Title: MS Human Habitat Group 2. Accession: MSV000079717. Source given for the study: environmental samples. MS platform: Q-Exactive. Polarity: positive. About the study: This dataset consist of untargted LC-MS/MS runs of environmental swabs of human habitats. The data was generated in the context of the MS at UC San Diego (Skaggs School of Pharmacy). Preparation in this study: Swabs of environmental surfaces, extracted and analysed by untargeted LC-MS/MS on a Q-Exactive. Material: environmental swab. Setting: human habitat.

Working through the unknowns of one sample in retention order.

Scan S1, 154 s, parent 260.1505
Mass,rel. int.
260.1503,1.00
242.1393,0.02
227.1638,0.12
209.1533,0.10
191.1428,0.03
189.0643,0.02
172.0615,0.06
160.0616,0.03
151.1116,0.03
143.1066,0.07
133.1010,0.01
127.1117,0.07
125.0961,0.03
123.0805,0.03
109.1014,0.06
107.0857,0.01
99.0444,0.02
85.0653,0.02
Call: Mass differences fit H2O to 242.1393. Small ions: 160.0616 C7H6N5+, 151.1116 C10H15O+, 143.1066 C8H15O2+, 127.1117 C8H15O+, 109.1014 C8H13+, 107.0857 C8H11+, 99.0444 C5H7O2+, 85.0653 C5H9O+. Formula: undetermined. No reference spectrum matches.

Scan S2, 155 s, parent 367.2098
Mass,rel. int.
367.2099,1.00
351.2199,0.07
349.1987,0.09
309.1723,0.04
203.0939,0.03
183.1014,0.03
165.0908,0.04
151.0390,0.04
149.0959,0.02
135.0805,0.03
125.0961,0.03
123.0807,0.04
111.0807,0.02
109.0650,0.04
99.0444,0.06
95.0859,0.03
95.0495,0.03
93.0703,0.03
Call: Best ion formula, uncertain: C18H32NaO6+.
Fragment ions: m/z 367.2099 C18H32NaO6+ precursor | m/z 349.1987 C18H30NaO5+ (H2O lost) | m/z 183.1014 C10H15O3+ | m/z 165.0908 C10H13O2+ | m/z 151.0390 C8H7O3+ | m/z 111.0807 C7H11O+ | m/z 109.0650 C7H9O+ | m/z 99.0444 C5H7O2+ | m/z 95.0859 C7H11+ | m/z 95.0495 C6H7O+ | m/z 93.0703 C7H9+

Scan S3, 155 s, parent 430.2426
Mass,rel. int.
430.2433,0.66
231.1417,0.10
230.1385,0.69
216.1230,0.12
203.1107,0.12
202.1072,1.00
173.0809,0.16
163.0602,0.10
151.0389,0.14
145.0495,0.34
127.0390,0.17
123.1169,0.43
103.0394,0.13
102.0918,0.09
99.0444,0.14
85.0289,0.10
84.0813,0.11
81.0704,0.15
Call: Likely formula C21H35NO8 ([M+H]+, ion C21H36NO8+). A better scan would help confirm this.
Chance of each structure for C21H35NO8 [M+H]+: CCOC(=O)CCC(=O)OCCN1C(C)(C)CC(OC(=O)CCC(=O)O)CC1(C)C (in silico): 0.17 | something else: 0.83
Fragment ions: m/z 430.2433 C21H36NO8+ precursor | m/z 230.1385 C11H20NO4+ | m/z 216.1230 C10H18NO4+ | m/z 202.1072 C9H16NO4+ | m/z 173.0809 C8H13O4+ | m/z 163.0602 C6H11O5+ | m/z 151.0389 C8H7O3+ | m/z 145.0495 C6H9O4+ | m/z 127.0390 C6H7O3+ | m/z 123.1169 C9H15+ | m/z 103.0394 C4H7O3+ | m/z 102.0918 C5H12NO+ | m/z 99.0444 C5H7O2+ | m/z 85.0289 C4H5O2+ | m/z 84.0813 C5H10N+ | m/z 81.0704 C6H9+

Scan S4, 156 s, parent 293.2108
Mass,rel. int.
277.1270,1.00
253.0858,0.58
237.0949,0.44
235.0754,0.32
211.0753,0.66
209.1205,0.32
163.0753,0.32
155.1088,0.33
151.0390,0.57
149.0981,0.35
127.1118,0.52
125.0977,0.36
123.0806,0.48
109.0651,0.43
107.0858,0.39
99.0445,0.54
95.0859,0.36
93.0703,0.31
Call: Ion formula C18H29O3+; adduct and structure open.
Fragment ions: m/z 163.0753 C10H11O2+ | m/z 151.0390 C8H7O3+ | m/z 127.1118 C8H15O+ | m/z 109.0651 C7H9O+ | m/z 107.0858 C8H11+ | m/z 99.0445 C5H7O2+ | m/z 95.0859 C7H11+ | m/z 93.0703 C7H9+

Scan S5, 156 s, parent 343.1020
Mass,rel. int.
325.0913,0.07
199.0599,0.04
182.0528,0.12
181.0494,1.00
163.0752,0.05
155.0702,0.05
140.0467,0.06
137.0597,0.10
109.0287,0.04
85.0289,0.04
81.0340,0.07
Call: [M+H-H2O]+ of C15H20O10; a weak lead is COc1cc(C(=O)OCC2OC(O)C(O)C(O)C2O)cc(OC)c1O or something close to it. Class: Tannins.
Chance of each structure for C15H20O10 [M+H-H2O]+: COc1cc(C(=O)OCC2OC(O)C(O)C(O)C2O)cc(OC)c1O: 0.58 | Benzoic acid + 1O, 2MeO, O-Hex, COc1cc(C(=O)OC2OC(CO)C(O)C(O)C2O)cc(OC)c1O: 0.05 | something else: 0.37
Fragment ions: m/z 325.0913 C15H17O8+ (H2O lost) | m/z 181.0494 C9H9O4+ | m/z 163.0752 C10H11O2+ | m/z 155.0702 C8H11O3+ | m/z 137.0597 C8H9O2+ | m/z 109.0287 C6H5O2+ | m/z 81.0340 C5H5O+

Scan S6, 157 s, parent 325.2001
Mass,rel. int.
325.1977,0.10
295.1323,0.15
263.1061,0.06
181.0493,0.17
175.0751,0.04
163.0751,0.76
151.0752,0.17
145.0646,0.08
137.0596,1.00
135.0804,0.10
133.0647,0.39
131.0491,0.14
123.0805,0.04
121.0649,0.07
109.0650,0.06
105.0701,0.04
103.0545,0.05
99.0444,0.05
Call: Best ion formula, uncertain: C18H29O5+. A better scan would help confirm this.
Fragment ions: m/z 325.1977 C18H29O5+ precursor | m/z 181.0493 C9H9O4+ | m/z 175.0751 C11H11O2+ | m/z 163.0751 C10H11O2+ | m/z 151.0752 C9H11O2+ | m/z 145.0646 C10H9O+ | m/z 137.0596 C8H9O2+ | m/z 133.0647 C9H9O+ | m/z 131.0491 C9H7O+ | m/z 121.0649 C8H9O+ | m/z 109.0650 C7H9O+ | m/z 103.0545 C8H7+ | m/z 99.0444 C5H7O2+

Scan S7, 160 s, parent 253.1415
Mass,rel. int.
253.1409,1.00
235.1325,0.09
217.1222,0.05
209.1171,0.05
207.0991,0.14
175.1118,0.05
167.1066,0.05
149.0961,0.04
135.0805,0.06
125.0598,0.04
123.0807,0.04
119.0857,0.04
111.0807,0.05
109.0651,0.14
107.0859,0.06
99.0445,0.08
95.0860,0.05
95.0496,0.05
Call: Best ion formula, uncertain: C12H22NaO4+. This spectrum alone may not be enough to confirm it.
Fragment ions: m/z 253.1409 C12H22NaO4+ precursor | m/z 207.0991 C10H16NaO3+ (C2H6O lost) | m/z 175.1118 C12H15O+ (H7NaO3 lost) | m/z 167.1066 C10H15O2+ (C2H7NaO2 lost) | m/z 125.0598 C7H9O2+ | m/z 119.0857 C9H11+ | m/z 111.0807 C7H11O+ | m/z 109.0651 C7H9O+ | m/z 107.0859 C8H11+ | m/z 99.0445 C5H7O2+ | m/z 95.0860 C7H11+ | m/z 95.0496 C6H7O+

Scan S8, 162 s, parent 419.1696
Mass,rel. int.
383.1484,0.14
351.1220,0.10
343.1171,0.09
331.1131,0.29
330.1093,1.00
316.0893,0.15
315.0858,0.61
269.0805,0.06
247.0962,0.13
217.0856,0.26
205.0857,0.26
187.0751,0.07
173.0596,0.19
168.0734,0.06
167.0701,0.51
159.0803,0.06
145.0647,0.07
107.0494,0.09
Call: Likely syringaresinol, COc1cc(C2OCC3C(c4cc(OC)c(O)c(OC)c4)OCC23)cc(OC)c1O or a close isomer (C22H26O8, [M+H]+).
Chance of each structure for C22H26O8 [M+H]+: syringaresinol, COc1cc(C2OCC3C(c4cc(OC)c(O)c(OC)c4)OCC23)cc(OC)c1O: 0.46 | something else: 0.54
Fragment ions: m/z 383.1484 C22H23O6+ (2 H2O lost) | m/z 351.1220 C21H19O5+ (CH8O3 lost) | m/z 343.1171 C19H19O6+ (C3H8O2 lost) | m/z 330.1093 C18H18O6+• | m/z 315.0858 C17H15O6+ | m/z 269.0805 C16H13O4+ | m/z 247.0962 C14H15O4+ | m/z 217.0856 C13H13O3+ | m/z 205.0857 C12H13O3+ | m/z 187.0751 C12H11O2+ | m/z 173.0596 C11H9O2+ | m/z 167.0701 C9H11O3+ | m/z 159.0803 C11H11O+ | m/z 145.0647 C10H9O+ | m/z 107.0494 C7H7O+
